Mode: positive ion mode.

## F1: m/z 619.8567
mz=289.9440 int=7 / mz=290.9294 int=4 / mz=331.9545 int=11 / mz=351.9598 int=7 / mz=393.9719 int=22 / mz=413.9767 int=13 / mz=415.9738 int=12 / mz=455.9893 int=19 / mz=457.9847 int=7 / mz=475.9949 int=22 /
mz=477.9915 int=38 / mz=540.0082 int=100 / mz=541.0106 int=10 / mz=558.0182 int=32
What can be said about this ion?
Likely inorganic or metal-containing ion. Eluted at 2.1 min.

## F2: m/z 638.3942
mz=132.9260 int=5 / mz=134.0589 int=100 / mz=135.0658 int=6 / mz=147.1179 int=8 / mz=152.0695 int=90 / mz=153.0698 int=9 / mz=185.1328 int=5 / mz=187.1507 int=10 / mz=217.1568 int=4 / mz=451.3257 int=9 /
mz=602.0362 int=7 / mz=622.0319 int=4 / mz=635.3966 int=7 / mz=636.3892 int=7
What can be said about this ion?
Tentative composition C30H52N7O8+. The call may need more than this one scan. Eluted at 5.9 min.
Peak assignments: m/z 134.0589 C8H8NO+; m/z 147.1179 C11H15+; m/z 153.0698 C12H9+; m/z 185.1328 C14H17+

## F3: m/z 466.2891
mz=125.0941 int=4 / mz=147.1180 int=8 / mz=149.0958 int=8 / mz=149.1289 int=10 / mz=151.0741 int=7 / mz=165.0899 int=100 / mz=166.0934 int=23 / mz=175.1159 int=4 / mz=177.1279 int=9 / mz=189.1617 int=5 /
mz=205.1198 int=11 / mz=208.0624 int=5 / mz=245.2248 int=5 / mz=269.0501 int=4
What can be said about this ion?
Tentative composition C22H45NO7P+. Another ion of the same compound would help confirm this. Eluted at 8.1 min.
Peak assignments: m/z 125.0941 C8H13O+; m/z 147.1180 C11H15+; m/z 149.0958 C10H13O+; m/z 151.0741 C9H11O2+; m/z 165.0899 C10H13O2+; m/z 177.1279 C12H17O+; m/z 189.1617 C14H21+; m/z 205.1198 C13H17O2+; m/z 208.0624 C10H10NO4+; m/z 245.2248 C18H29+

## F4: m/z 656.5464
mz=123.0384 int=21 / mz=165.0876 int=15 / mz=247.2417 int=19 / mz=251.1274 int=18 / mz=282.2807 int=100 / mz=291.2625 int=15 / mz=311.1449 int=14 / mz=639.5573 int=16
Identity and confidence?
Tentative composition C38H74NO7+. Eluted at 14.7 min.
Peak assignments: m/z 247.2417 C18H31+; m/z 251.1274 C14H19O4+; m/z 282.2807 C18H36NO+
Ranked candidates for C38H73NO7 [M+H]+: 0.11 CCCCCCCCCCCCCCC(O)C(O)C(CO)NC(=O)CCCCCCC1C(O)CC(O)C1C=CC(O)CCCCC; 0.06 CCCC=CCC=CCC(=O)NC(COCC(O)C(CO)OC(C)C)C(OC(C)C)C(O)CCCCCCCCCCCCCC; 0.83 other

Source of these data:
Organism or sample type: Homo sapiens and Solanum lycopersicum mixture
Mass spectrometer: maXis
Preparation in this study: Extraction in 70/30 MeOH/water, Oasis HLB SPE, resuspension with amitriptyline internal standard. UHPLC on Kinetex C18 or C18 polar columns, Maxis II qTOF, positive mode, triplicate injections.
Run details: serum percent: 50; material: mixture of human serum (NIST SRM 1950), human fecal extracts and tomato seedling extract; extract: 70/30 methanol/water, SPE Oasis HLB
Project: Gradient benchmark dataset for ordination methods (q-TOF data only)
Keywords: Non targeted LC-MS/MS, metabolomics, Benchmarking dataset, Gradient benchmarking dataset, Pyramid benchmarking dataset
